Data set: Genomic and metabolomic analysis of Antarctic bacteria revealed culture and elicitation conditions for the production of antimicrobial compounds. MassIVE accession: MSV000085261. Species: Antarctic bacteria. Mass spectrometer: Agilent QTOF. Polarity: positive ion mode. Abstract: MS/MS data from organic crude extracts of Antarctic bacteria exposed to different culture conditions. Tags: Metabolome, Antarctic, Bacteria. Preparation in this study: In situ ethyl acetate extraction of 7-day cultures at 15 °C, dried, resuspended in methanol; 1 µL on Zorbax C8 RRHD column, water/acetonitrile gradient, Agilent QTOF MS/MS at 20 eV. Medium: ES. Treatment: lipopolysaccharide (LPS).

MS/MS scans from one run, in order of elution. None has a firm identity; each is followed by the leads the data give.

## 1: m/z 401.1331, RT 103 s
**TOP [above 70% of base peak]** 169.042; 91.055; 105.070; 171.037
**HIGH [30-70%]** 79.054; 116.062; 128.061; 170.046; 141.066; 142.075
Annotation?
Fragments with one fitting formula: 91.055 C7H7+, 79.054 C6H7+. Commonly read as 91.055 (benzyl or tropylium), though other structures fit. No confident formula. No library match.

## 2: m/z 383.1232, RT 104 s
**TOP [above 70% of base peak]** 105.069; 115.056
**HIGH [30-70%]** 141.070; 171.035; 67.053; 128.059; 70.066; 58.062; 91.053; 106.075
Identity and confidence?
Fragments with one fitting formula: 141.070 C11H9+, 70.066 C4H8N+. Commonly read as 70.066 (proline immonium), though other structures fit. No confident formula. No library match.

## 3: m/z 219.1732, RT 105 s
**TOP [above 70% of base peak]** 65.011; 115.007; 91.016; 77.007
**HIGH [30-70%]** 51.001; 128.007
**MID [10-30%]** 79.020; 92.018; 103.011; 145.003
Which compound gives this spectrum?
Ion formula C15H23O+; adduct and structure open. A better scan would help confirm this. Much of the strong signal is not assigned to this ion.

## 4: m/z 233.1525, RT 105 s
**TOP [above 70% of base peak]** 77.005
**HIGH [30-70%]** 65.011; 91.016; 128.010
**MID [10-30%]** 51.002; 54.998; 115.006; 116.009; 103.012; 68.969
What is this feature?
Best ion formula, uncertain: C15H21O2+. A better scan would help confirm this. Much of the strong signal is not assigned to this ion.

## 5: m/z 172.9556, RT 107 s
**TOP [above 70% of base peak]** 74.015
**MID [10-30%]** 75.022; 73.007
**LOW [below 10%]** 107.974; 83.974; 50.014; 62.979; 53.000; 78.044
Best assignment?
Likely inorganic or metal-containing ion. A better scan would help confirm this. (p = 0.78)

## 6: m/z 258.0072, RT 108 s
**TOP [above 70% of base peak]** 108.983; 74.015
**HIGH [30-70%]** 110.980
**MID [10-30%]** 144.958; 75.021; 109.988; 146.960
**LOW [below 10%]** 128.060; 115.050; 84.983 [C4H2Cl+ (loss of C7H8ClNO2)]
Best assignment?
Best ion formula, uncertain: C11H10Cl2NO2+. (p = 0.50)

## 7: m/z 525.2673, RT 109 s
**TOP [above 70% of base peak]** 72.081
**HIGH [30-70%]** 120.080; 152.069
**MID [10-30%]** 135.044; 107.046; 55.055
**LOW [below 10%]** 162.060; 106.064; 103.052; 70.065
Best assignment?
Fragments with one fitting formula: 72.081 C4H10N+, 55.055 C4H7+. No confident formula. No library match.

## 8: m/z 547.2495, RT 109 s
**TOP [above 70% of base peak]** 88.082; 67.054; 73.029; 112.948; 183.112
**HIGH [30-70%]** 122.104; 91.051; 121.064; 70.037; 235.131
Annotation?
Fragments with one fitting formula: 73.029 C3H5O2+. No confident formula. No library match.

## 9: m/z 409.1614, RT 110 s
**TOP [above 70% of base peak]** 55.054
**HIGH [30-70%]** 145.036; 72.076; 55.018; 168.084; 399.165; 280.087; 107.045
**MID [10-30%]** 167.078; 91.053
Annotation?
Fragments with one fitting formula: 55.054 C4H7+, 55.018 C3H3O+. No confident formula. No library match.

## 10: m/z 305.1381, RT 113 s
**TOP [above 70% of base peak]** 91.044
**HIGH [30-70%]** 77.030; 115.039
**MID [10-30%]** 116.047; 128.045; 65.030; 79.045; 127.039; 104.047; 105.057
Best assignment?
Best ion formula, uncertain: C17H21O5+. A better scan would help confirm this. Much of the strong signal is not assigned to this ion.

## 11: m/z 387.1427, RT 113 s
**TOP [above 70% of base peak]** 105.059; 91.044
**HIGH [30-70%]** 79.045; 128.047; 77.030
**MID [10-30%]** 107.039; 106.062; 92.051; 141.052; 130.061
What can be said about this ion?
Best ion formula, uncertain: C19H24NaO7+. Another ion of the same compound would help confirm this. Much of the strong signal is not assigned to this ion.

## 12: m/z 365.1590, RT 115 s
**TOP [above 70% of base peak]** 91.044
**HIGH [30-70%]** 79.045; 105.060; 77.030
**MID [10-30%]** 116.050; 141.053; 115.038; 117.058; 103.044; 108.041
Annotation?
Best ion formula, uncertain: C19H25O7+. A better scan would help confirm this. Much of the strong signal is not assigned to this ion.

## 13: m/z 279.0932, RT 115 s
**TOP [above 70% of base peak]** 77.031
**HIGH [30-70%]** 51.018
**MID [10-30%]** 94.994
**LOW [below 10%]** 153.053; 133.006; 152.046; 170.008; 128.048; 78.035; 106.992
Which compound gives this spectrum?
Best ion formula, uncertain: C8H15N4O7+. A better scan would help confirm this. Much of the strong signal is not assigned to this ion.

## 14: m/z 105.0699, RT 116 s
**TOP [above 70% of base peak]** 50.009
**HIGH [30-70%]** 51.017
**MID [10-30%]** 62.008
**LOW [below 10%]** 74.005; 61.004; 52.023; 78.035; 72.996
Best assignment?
Ion formula C8H9+; adduct and structure open. Much of the strong signal is not assigned to this ion.

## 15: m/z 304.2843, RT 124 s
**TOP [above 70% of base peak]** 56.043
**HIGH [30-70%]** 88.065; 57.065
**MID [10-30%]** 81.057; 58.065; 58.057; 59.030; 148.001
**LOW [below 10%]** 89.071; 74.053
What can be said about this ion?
Best ion formula, uncertain: C17H38NO3+. Another ion of the same compound would help confirm this. Much of the strong signal is not assigned to this ion.

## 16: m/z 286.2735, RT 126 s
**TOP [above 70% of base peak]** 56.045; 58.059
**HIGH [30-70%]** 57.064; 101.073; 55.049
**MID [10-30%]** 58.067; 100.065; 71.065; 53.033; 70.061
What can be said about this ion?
Best ion formula, uncertain: C17H36NO2+. Much of the strong signal is not assigned to this ion.

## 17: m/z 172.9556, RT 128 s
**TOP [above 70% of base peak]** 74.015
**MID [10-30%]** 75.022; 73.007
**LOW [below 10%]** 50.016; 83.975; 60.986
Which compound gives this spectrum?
Likely inorganic or metal-containing ion. A better scan would help confirm this. (p = 0.78)

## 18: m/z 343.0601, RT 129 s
**TOP [above 70% of base peak]** 144.960 [C6H3Cl2+ (loss of C9H14N2O3)]; 146.957; 108.982
**HIGH [30-70%]** 58.065 [C3H8N+]
**MID [10-30%]** 110.981; 109.989; 174.955; 172.958; 74.014; 145.964
What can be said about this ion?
Best ion formula, uncertain: C15H17Cl2N2O3+. (p = 0.63)

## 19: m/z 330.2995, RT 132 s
**TOP [above 70% of base peak]** 87.043 [C4H7O2+]; 70.065 [C4H8N+]
**MID [10-30%]** 115.053; 66.033 [C4H4N+]; 68.048 [C4H6N+]; 57.069 [C4H9+]; 88.048; 80.056; 260.996; 57.056
Which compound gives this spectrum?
Ion formula C19H40NO3+; adduct and structure open. A better scan would help confirm this. (p = 0.98)

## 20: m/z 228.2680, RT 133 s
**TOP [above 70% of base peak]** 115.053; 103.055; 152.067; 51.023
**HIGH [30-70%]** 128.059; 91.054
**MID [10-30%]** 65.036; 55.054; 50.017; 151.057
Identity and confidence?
Best ion formula, uncertain: C15H34N+. Much of the strong signal is not assigned to this ion.

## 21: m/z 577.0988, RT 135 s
**TOP [above 70% of base peak]** 172.954; 174.951 [C2HClN2NaO4+]
**MID [10-30%]** 135.080 [C9H11O+]; 144.960 [C6H3Cl2+]; 143.083; 146.954; 149.097 [C10H13O+]; 163.074; 123.080 [C8H11O+]; 151.071 [C4H11N2O4+]
Best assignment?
Best ion formula, uncertain: C27H24Cl2N4NaO5+. (p = 0.58).
Candidates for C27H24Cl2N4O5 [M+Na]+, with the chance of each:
- 48% CN(C)c1ccc2c(c1)c(=O)n(-c1ccc(CC(NC(=O)c3c(Cl)cccc3Cl)C(=O)O)cc1)c(=O)n2C
- 52% not listed

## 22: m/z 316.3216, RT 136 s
**TOP [above 70% of base peak]** 70.064 [C4H8N+]; 57.070 [C4H9+]
**MID [10-30%]** 88.075 [C4H10NO+]; 55.055 [C4H7+]
**LOW [below 10%]** 55.041; 68.052; 72.089
What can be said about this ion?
Tentatively 2-[2-hydroxyethyl(pentadecyl)amino]ethanol, CCCCCCCCCCCCCCCN(CCO)CCO or a related isomer (C19H41NO2, [M+H]+). Likely class: Organonitrogen compounds. (p = 0.56).
Candidates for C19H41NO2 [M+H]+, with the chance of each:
- 56% 2-[2-hydroxyethyl(pentadecyl)amino]ethanol, CCCCCCCCCCCCCCCN(CCO)CCO
- 44% not listed

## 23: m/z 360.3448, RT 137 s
**TOP [above 70% of base peak]** 57.068 [C4H9+]; 70.064 [C4H8N+]
**MID [10-30%]** 88.078; 67.056; 207.074; 72.058; 67.017 [C4H3O+]
**LOW [below 10%]** 58.063; 71.069; 114.070
Identity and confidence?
Best ion formula, uncertain: C21H46NO3+. (p = 0.64)

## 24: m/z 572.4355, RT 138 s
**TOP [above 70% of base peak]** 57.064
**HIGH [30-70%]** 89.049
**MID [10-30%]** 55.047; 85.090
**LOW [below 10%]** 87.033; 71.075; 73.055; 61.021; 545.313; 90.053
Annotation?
Ion formula C28H62NO10+; adduct and structure open. A better scan would help confirm this. Much of the strong signal is not assigned to this ion.

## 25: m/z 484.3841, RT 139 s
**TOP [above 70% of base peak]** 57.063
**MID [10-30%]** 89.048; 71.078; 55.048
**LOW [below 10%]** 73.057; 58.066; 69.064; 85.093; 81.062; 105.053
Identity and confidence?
Best ion formula, uncertain: C24H54NO8+. A better scan would help confirm this. Much of the strong signal is not assigned to this ion.

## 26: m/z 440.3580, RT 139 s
**TOP [above 70% of base peak]** 57.070 [C4H9+]
**MID [10-30%]** 55.054 [C4H7+]; 71.083; 89.058 [C4H9O2+]; 85.102 [C6H13+]; 56.056
**LOW [below 10%]** 312.124; 95.048 [C6H7O+]; 293.120; 400.173
Which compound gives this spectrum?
C22H50NO7+; most likely C22H46O7 as [M+NH4]+. No structure assigned. (p = 0.83).
Candidates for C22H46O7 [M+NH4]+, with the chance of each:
- 50% CCCCCCCCCCOCCOCCOCCOCCOCCOCCO
- 50% not listed

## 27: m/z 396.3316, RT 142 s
**TOP [above 70% of base peak]** 57.070 [C4H9+]
**MID [10-30%]** 73.063; 71.086 [C5H11+]; 105.069 [C8H9+]; 77.036; 131.067
**LOW [below 10%]** 59.049 [C3H7O+]; 57.019; 96.010; 182.069
Identity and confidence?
C20H46NO6+; most likely C20H42O6 as [M+NH4]+. No structure assigned. A better scan would help confirm this. (p = 0.71).
Candidates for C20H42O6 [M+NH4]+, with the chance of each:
- 27% 2-[2-[2-[2-(2-decoxyethoxy)ethoxy]ethoxy]ethoxy]ethanol, CCCCCCCCCCOCCOCCOCCOCCOCCO
- 6% 2-[2-[12-[2-(2-hydroxyethoxy)ethoxy]dodecoxy]ethoxy]ethanol, OCCOCCOCCCCCCCCCCCCOCCOCCO
- 67% not listed

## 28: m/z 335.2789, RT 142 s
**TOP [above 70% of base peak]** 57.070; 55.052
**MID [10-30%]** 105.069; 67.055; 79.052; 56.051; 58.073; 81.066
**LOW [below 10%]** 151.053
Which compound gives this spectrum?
Ion formula C18H39O5+; adduct and structure open. A better scan would help confirm this. Much of the strong signal is not assigned to this ion.

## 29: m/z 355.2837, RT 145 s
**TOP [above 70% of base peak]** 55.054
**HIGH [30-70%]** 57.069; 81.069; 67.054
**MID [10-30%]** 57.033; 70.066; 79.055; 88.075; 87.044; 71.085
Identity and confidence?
Fragments with one fitting formula: 88.075 C4H10NO+, 87.044 C4H7O2+, 79.055 C6H7+, 71.085 C5H11+, 70.066 C4H8N+, 57.069 C4H9+, 57.033 C3H5O+, 55.054 C4H7+. Commonly read as 70.066 (proline immonium), though other structures fit. Formula candidates: C22H35N4+, score 0.08. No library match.

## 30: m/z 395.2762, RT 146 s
**TOP [above 70% of base peak]** 91.053 [C7H7+]
**HIGH [30-70%]** 119.085 [C9H11+]
**MID [10-30%]** 107.083; 105.069 [C8H9+]; 55.052; 103.054 [C8H7+]; 79.052; 104.062; 77.037 [C6H5+]
**LOW [below 10%]** 57.034 [C3H5O+]
Identity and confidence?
C23H39O5+; most likely C23H38O5 as [M+H]+. No structure assigned. A better scan would help confirm this. (p = 0.71).
Candidates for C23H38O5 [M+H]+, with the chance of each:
- 18% Gemeprost, CCCCC(C)(C)C(O)C=CC1C(O)CC(=O)C1CCCCC=CC(=O)OC
- 82% not listed

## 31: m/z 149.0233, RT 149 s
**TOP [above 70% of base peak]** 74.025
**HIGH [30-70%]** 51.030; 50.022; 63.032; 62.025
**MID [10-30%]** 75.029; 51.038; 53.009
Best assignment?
Best ion formula, uncertain: C8H5O3+. Much of the strong signal is not assigned to this ion.

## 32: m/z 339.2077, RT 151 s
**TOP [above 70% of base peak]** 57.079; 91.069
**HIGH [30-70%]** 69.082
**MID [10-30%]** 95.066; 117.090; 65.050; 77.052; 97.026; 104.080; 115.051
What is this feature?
Best ion formula, uncertain: C21H27N2O2+. A better scan would help confirm this. Much of the strong signal is not assigned to this ion.

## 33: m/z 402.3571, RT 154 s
**TOP [above 70% of base peak]** 57.070 [C4H9+]
**MID [10-30%]** 55.054 [C4H7+]; 69.070 [C5H9+]; 70.071
**LOW [below 10%]** 73.029 [C3H5O2+]; 95.090; 51.939; 84.042; 58.064; 55.015
Which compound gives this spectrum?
Best ion formula, uncertain: C23H48NO4+. (p = 0.84)

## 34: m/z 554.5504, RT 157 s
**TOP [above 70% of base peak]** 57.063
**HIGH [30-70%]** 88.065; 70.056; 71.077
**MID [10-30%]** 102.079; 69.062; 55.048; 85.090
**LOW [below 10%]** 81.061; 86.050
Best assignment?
Best ion formula, uncertain: C35H72NO3+. A better scan would help confirm this. Much of the strong signal is not assigned to this ion.
